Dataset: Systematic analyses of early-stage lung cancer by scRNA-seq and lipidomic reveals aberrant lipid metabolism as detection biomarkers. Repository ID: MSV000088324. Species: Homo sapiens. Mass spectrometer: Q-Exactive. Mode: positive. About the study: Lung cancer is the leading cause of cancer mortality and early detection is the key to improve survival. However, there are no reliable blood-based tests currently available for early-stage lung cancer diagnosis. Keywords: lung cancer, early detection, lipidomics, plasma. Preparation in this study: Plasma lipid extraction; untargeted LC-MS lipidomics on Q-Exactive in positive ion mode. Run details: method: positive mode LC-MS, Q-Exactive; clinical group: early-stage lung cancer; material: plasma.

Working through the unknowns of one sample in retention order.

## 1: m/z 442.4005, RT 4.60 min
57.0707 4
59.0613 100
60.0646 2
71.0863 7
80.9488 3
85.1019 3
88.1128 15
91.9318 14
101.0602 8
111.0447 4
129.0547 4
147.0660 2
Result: Candidate ion formulas, none certain: C25H52N3O3+, score 0.65. Top candidate: [M+H]+ of C25H51N3O3. If C25H52N3O3+: peaks explained: 101.0602 C5H9O2+, 88.1128 C5H14N+, 71.0863 C5H11+, 59.0613 C2H7N2+, 57.0707 C4H9+. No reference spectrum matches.

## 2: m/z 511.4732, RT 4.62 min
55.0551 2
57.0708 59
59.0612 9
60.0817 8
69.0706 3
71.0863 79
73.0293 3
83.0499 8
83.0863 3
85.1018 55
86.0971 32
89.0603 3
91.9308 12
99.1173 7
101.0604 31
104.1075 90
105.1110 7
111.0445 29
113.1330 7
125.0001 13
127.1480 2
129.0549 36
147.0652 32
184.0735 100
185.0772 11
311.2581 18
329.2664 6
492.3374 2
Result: By mass alone: 113.1330 C8H17+, 104.1075 C5H14NO+, 99.1173 C7H15+, 86.0971 C5H12N+, 85.1018 C6H13+, 71.0863 C5H11+, 60.0817 C3H10N+, 59.0612 C2H7N2+, 57.0708 C4H9+. Formula: undetermined. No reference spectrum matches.

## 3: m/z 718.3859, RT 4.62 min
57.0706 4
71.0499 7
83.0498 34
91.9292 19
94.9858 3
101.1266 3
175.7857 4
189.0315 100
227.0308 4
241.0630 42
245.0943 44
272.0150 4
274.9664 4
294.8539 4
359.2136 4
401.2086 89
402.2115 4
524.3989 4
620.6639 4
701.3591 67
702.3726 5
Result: C35H62NO10P2+; most likely C35H58O10P2 as [M+NH4]+. No structure assigned. Estimated probability 0.74.
Peak formulas, by exact mass: 57.0706 = C4H9+; 71.0499 = C4H7O+; 83.0498 = C5H7O+; 189.0315 = C7H10O4P+; 227.0308 = C6H12O7P+; 241.0630 = C11H14O4P+; 245.0943 = C11H18O4P+; 401.2086 = C20H34O6P+; 701.3591 = C35H59O10P2+ (NH3 lost)
Ranked candidates for C35H58O10P2 [M+NH4]+: 13% COP(=O)(OCC(CO)(CO)COP(=O)(OC)Oc1ccc(C(C)(C)C)cc1C(C)(C)C)Oc1ccc(C(C)(C)C)cc1C(C)(C)C (in silico); 87% something else

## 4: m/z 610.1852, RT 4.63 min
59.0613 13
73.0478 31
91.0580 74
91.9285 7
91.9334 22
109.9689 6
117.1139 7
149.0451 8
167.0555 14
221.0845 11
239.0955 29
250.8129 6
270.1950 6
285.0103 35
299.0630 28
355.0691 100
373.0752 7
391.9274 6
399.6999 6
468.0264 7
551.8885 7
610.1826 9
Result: Likely siloxane background ion. Estimated probability 0.95.

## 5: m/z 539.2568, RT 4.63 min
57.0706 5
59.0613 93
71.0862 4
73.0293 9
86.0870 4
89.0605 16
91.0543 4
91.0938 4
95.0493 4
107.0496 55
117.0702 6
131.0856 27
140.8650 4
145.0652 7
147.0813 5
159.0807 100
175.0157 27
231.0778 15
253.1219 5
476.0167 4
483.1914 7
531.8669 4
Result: By mass alone: 117.0702 C9H9+, 89.0605 C4H9O2+, 73.0293 C3H5O2+, 59.0613 C2H7N2+, 57.0706 C4H9+. Formula: undetermined. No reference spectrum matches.

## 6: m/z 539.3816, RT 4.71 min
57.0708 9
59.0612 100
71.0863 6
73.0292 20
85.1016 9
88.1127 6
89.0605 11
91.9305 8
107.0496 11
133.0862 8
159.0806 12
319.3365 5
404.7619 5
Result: Tentatively the lipid LPC 18:1 (C26H52NO7P, [M+NH4]+). Another ion of the same compound would help confirm this. Estimated probability 0.54.
Peak formulas, by exact mass: 57.0708 = C4H9+; 59.0612 = C2H7N2+; 71.0863 = C5H11+; 73.0292 = C3H5O2+; 85.1016 = C6H13+; 88.1127 = C5H14N+; 107.0496 = C7H7O+; 159.0806 = C11H11O+; 319.3365 = C23H43+

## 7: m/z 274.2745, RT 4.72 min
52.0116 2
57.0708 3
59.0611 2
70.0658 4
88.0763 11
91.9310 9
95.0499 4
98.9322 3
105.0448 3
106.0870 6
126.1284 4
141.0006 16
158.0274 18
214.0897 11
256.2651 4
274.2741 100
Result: Ion formula C16H36NO2+; adduct and structure open.

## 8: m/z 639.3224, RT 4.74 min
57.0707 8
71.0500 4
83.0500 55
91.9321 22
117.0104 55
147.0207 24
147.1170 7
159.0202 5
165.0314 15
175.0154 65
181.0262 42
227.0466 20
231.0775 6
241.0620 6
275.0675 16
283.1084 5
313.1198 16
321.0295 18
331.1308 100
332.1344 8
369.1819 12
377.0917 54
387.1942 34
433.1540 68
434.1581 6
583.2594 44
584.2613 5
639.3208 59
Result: Neutral losses: C4H8 to 583.2594. By mass alone: 57.0707 C4H9+. Formula: undetermined. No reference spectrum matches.

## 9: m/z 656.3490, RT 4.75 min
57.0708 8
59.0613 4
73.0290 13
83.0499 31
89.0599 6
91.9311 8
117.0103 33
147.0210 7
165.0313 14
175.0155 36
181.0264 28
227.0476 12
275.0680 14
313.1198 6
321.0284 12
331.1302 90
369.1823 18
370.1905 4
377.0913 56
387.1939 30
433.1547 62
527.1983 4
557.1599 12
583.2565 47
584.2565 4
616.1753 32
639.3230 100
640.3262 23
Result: Neutral losses: NH3 to 639.3230. By mass alone: 89.0599 C4H9O2+, 73.0290 C3H5O2+, 57.0708 C4H9+. Candidate ion formulas, none certain: C42H46N3O4+, score 0.15. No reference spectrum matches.

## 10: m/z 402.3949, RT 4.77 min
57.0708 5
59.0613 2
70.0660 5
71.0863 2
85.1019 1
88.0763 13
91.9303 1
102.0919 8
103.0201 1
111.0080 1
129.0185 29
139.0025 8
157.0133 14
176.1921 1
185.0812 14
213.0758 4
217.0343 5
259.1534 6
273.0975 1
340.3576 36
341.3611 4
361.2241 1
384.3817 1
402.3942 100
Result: By mass alone: 88.0763 C4H10NO+, 70.0660 C4H8N+, 57.0708 C4H9+. Formula: undetermined. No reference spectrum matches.

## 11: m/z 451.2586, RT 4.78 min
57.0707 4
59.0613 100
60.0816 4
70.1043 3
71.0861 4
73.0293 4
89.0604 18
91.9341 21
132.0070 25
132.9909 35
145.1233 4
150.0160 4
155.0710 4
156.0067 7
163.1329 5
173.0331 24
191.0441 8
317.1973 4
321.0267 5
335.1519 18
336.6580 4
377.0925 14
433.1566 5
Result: By mass alone: 163.1329 C8H19O3+, 89.0604 C4H9O2+, 59.0613 C2H7N2+. Formula: undetermined. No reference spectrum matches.

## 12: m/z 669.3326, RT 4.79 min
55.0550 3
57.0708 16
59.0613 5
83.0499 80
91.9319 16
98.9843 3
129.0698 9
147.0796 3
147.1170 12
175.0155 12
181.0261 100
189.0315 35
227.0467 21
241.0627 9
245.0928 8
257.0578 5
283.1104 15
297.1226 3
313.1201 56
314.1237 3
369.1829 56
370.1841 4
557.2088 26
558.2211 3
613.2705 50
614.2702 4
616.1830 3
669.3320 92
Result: C34H55O9P2+; most likely C34H54O9P2 as [M+H]+. No structure assigned. Estimated probability 0.84.
Peak formulas, by exact mass: 57.0708 = C4H9+; 83.0499 = C5H7O+; 129.0698 = C10H9+; 147.1170 = C11H15+; 175.0155 = C6H8O4P+; 181.0261 = C5H10O5P+; 189.0315 = C7H10O4P+; 227.0467 = C10H12O4P+; 241.0627 = C11H14O4P+; 245.0928 = C11H18O4P+; 257.0578 = C11H14O5P+; 283.1104 = C14H20O4P+; 313.1201 = C15H22O5P+; 369.1829 = C19H30O5P+; 557.2088 = C26H39O9P2+; 613.2705 = C30H47O9P2+ (C4H8 lost); 669.3320 = precursor
Ranked candidates for C34H54O9P2 [M+H]+: 19% COP(=O)(OCC1(CO)COP(=O)(Oc2ccc(C(C)(C)C)cc2C(C)(C)C)OC1)Oc1ccc(C(C)(C)C)cc1C(C)(C)C (in silico); 81% something else

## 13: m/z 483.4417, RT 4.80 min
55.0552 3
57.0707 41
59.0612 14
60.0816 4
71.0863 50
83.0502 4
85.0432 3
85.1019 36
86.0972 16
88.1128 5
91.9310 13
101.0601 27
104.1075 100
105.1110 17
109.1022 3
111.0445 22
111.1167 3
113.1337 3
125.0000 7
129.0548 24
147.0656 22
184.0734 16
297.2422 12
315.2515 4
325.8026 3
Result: By mass alone: 104.1075 C5H14NO+, 86.0972 C5H12N+, 85.1019 C6H13+, 71.0863 C5H11+, 59.0612 C2H7N2+, 57.0707 C4H9+. Formula: undetermined. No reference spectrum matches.

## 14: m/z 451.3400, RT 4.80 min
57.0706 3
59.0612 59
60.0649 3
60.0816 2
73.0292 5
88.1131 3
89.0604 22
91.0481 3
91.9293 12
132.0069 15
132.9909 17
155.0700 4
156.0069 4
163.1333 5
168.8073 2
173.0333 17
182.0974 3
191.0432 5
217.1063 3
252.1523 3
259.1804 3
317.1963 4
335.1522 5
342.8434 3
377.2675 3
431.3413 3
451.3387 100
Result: By mass alone: 163.1333 C8H19O3+, 89.0604 C4H9O2+, 88.1131 C5H14N+, 73.0292 C3H5O2+, 59.0612 C2H7N2+, 57.0706 C4H9+. Formula: undetermined. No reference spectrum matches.

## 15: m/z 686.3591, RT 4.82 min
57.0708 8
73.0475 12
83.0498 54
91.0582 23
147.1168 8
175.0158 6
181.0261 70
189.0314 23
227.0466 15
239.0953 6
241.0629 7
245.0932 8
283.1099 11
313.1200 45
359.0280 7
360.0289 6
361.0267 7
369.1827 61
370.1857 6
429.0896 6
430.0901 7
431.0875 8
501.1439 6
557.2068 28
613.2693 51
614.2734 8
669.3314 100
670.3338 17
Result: C34H58NO9P2+; most likely C34H54O9P2 as [M+NH4]+. No structure assigned. Estimated probability 0.78.
Peak formulas, by exact mass: 57.0708 = C4H9+; 83.0498 = C5H7O+; 147.1168 = C11H15+; 175.0158 = C6H8O4P+; 181.0261 = C5H10O5P+; 189.0314 = C7H10O4P+; 227.0466 = C10H12O4P+; 241.0629 = C11H14O4P+; 245.0932 = C11H18O4P+; 283.1099 = C14H20O4P+; 313.1200 = C15H22O5P+; 369.1827 = C19H30O5P+; 429.0896 = C18H23O8P2+; 501.1439 = C22H31O9P2+; 557.2068 = C26H39O9P2+; 613.2693 = C30H47O9P2+ (C4H11N lost); 669.3314 = C34H55O9P2+ (NH3 lost)

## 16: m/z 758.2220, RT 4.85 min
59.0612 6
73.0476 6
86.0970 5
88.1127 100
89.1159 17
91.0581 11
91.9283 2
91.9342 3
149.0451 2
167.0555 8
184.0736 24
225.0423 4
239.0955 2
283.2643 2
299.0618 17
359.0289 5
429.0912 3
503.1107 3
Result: Likely siloxane background ion. A better scan would help confirm this. Estimated probability 0.93.

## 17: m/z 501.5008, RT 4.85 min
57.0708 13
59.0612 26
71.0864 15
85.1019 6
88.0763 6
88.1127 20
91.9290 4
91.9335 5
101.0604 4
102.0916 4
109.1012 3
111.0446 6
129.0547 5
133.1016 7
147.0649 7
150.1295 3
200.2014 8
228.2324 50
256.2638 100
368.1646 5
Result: By mass alone: 133.1016 C10H13+, 88.1127 C5H14N+, 88.0763 C4H10NO+, 85.1019 C6H13+, 71.0864 C5H11+, 59.0612 C2H7N2+, 57.0708 C4H9+. Candidate ion formulas, none certain: C30H65N2O3+, score 0.12. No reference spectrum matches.

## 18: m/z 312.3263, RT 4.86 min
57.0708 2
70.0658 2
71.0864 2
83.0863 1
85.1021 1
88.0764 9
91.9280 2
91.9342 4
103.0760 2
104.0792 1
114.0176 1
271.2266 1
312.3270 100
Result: Tentatively 4-hexadecylmorpholine, CCCCCCCCCCCCCCCCN1CCOCC1 or a related isomer (C20H41NO, [M+H]+). Estimated probability 0.51.
Peak formulas, by exact mass: 57.0708 = C4H9+; 70.0658 = C4H8N+; 71.0864 = C5H11+; 83.0863 = C6H11+; 85.1021 = C6H13+; 88.0764 = C4H10NO+; 312.3270 = precursor
Ranked candidates for C20H41NO [M+H]+: 51% 4-hexadecylmorpholine, CCCCCCCCCCCCCCCCN1CCOCC1; 49% something else

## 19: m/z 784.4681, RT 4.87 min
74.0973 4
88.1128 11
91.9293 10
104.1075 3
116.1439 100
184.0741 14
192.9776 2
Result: By mass alone: 116.1439 C7H18N+, 88.1128 C5H14N+. Formula: undetermined. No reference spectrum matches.
